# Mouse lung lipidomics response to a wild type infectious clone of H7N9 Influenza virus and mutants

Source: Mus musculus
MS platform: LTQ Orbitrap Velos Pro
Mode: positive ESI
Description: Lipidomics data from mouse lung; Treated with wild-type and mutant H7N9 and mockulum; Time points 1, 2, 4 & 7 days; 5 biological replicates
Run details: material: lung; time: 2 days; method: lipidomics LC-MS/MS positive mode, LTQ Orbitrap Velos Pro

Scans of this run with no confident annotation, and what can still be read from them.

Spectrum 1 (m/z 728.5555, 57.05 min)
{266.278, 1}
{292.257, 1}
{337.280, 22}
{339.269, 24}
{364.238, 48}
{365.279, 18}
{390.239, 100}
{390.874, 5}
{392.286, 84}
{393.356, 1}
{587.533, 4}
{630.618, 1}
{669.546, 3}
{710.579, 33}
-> Best ion formula, uncertain: C41H79NO7P+.
Peaks: 365.279: C19H42O4P+

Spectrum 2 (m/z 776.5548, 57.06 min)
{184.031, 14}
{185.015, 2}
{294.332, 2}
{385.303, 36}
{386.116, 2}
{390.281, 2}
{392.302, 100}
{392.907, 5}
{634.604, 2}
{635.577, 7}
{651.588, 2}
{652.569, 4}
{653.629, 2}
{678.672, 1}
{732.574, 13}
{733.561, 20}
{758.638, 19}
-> A weak lead: PE 40:5, C45H80NO8P, [M+H-H2O]+.
Peaks: 635.577: C44H75O2+

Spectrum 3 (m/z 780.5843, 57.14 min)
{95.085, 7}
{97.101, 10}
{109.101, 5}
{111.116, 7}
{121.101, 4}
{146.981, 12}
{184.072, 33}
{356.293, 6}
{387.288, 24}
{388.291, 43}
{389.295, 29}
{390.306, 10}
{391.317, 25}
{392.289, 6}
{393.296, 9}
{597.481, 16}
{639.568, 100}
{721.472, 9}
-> Mass differences fit C2H8NO4P to 639.568. Small ions: 111.116 C8H15+, 109.101 C8H13+, 97.101 C7H13+, 95.085 C7H11+.

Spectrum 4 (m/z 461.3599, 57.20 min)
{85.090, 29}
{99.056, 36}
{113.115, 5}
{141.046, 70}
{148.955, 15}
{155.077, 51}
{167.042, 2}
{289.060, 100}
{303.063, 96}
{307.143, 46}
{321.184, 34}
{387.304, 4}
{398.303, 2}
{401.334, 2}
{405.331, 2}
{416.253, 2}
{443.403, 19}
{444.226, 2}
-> Composition C29H49O4+; not identified further. This scan alone may not settle the call. Much of the strong signal is not assigned to this ion.

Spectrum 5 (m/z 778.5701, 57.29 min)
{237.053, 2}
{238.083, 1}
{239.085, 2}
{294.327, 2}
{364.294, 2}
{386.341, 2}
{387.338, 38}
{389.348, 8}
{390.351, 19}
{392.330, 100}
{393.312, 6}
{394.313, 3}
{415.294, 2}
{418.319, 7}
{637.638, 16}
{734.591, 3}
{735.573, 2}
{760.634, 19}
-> Composition C45H81NO7P+; not identified further. Likely class: Glycerophospholipids. This scan alone may not settle the call.
Peaks: 392.330: C28H42N+

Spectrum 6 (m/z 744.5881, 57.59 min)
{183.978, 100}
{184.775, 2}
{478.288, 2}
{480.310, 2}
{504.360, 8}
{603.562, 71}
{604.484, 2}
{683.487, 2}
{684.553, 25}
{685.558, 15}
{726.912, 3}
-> Likely formula C42H82NO7P ([M+H]+, ion C42H83NO7P+).

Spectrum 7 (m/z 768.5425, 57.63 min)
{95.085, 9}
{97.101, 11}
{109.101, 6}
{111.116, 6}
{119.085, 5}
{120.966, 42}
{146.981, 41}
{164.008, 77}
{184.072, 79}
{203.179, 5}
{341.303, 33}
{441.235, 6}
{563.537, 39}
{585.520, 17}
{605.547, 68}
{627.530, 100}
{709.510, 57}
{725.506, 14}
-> Small ions: 111.116 C8H15+, 109.101 C8H13+, 97.101 C7H13+, 95.085 C7H11+.

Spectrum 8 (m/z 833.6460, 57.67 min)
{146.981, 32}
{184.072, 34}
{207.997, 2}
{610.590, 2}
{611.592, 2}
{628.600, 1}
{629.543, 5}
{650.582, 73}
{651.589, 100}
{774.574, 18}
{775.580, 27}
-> Composition C47H91N2NaO6P+; not identified further.
Peaks: 146.981: C2H5NaO4P+; 774.574: C44H82NNaO6P+; 775.580: C44H83NNaO6P+•

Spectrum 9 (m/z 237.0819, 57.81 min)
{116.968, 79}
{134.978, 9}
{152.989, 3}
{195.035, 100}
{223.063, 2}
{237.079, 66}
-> Reads as calcium adduct ion (CaC8H21O3S+).

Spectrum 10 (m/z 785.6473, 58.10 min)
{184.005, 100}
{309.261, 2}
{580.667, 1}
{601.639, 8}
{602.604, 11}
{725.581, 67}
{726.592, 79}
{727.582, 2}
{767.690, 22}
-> Best ion formula, uncertain: C45H90N2O6P+.
Peaks: 601.639: C41H81N2+; 725.581: C43H82O6P+

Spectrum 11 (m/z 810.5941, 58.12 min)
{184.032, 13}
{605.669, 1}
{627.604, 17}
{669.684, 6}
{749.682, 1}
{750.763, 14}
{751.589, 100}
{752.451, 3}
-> Best ion formula, uncertain: C46H85NO8P+. This scan alone may not settle the call.

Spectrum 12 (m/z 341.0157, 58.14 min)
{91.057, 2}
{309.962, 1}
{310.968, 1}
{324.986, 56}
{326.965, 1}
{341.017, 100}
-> Ranked ion formulas (unconfirmed): C14H14ClN2O2S2+ (92% of fragment height); C10H13O11S+ (92% of fragment height).

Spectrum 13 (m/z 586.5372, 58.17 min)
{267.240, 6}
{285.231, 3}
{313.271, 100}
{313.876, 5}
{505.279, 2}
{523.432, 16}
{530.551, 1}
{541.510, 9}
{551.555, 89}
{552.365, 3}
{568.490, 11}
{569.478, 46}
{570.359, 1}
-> Best ion formula, uncertain: C35H72NO5+.

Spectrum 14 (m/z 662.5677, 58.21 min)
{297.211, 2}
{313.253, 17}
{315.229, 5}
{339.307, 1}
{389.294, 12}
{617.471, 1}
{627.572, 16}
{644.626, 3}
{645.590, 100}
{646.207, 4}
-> Composition C41H76NO5+; not identified further. This scan alone may not settle the call. Much of the strong signal is not assigned to this ion.

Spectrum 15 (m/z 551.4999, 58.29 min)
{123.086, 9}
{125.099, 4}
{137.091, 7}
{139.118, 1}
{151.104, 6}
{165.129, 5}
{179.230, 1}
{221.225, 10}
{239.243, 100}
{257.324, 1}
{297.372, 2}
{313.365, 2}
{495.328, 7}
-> Composition C35H67O4+; not identified further. This scan alone may not settle the call.

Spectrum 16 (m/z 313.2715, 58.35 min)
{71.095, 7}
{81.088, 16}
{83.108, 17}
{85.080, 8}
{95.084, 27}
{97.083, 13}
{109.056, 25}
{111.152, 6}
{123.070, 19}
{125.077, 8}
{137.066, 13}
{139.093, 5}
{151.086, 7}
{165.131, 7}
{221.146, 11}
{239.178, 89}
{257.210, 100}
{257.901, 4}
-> Best ion formula, uncertain: C19H37O3+. Much of the strong signal is not assigned to this ion.

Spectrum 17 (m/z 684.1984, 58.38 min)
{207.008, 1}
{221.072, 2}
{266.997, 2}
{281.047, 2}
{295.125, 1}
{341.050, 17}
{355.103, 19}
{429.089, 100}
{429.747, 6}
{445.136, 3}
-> Reads as siloxane background ion.

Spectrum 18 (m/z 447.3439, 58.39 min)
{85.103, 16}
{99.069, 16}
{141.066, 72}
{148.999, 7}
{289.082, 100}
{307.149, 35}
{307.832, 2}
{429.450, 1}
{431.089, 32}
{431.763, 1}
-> Best ion formula, uncertain: C28H47O4+. This scan alone may not settle the call. Much of the strong signal is not assigned to this ion.

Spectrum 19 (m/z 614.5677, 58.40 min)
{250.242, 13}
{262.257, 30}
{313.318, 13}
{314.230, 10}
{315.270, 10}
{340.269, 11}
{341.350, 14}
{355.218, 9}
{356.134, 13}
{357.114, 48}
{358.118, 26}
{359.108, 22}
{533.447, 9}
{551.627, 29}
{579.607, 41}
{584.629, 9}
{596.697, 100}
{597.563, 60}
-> Best ion formula, uncertain: C37H76NO5+. This scan alone may not settle the call. Much of the strong signal is not assigned to this ion.

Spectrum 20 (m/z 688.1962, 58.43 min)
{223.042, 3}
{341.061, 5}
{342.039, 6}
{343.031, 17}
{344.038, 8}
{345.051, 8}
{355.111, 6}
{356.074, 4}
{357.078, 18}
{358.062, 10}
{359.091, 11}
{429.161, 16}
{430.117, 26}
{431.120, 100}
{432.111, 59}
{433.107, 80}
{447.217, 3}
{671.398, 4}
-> Ranked ion formulas (unconfirmed): C29H39NO16P+ (97% of fragment height).

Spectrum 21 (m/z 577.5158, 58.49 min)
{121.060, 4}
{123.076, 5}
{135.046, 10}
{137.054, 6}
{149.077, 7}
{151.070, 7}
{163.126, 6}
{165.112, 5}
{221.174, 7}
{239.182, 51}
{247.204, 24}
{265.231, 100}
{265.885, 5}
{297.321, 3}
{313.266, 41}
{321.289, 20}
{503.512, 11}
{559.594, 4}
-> Composition C37H69O4+; not identified further. This scan alone may not settle the call. Much of the strong signal is not assigned to this ion.

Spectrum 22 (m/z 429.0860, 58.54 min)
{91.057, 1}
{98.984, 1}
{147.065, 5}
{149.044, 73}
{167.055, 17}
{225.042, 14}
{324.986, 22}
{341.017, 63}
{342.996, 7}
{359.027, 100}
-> Reads as siloxane background ion.

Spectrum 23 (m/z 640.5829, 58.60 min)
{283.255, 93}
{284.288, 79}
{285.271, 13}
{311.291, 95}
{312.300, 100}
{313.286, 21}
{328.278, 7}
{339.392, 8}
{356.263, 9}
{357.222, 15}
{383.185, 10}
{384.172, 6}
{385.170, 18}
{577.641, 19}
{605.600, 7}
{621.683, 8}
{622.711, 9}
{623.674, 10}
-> Best ion formula, uncertain: C39H78NO5+. Much of the strong signal is not assigned to this ion.

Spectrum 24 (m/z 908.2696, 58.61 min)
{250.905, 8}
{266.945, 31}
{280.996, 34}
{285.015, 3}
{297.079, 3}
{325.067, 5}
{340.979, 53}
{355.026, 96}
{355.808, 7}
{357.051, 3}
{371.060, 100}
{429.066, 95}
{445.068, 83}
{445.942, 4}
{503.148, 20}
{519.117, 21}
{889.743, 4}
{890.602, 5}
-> Reads as siloxane background ion. This scan alone may not settle the call.

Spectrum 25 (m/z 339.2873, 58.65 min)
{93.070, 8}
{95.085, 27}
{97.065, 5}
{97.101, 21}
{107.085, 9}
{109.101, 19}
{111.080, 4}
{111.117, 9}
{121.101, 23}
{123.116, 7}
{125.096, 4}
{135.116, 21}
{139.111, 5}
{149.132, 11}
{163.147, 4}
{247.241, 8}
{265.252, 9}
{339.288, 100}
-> Likely formula C21H40O4 ([M+H-H2O]+, ion C21H39O3+).
Peaks: 93.070: C7H9+; 95.085: C7H11+; 97.065: C6H9O+; 97.101: C7H13+; 107.085: C8H11+; 109.101: C8H13+; 111.080: C7H11O+; 111.117: C8H15+; 121.101: C9H13+; 123.116: C9H15+; 125.096: C8H13O+; 135.116: C10H15+; 139.111: C9H15O+; 149.132: C11H17+; 163.147: C12H19+; 247.241: C18H31+; 265.252: C18H33O+; 339.288: C21H39O3+ (precursor)
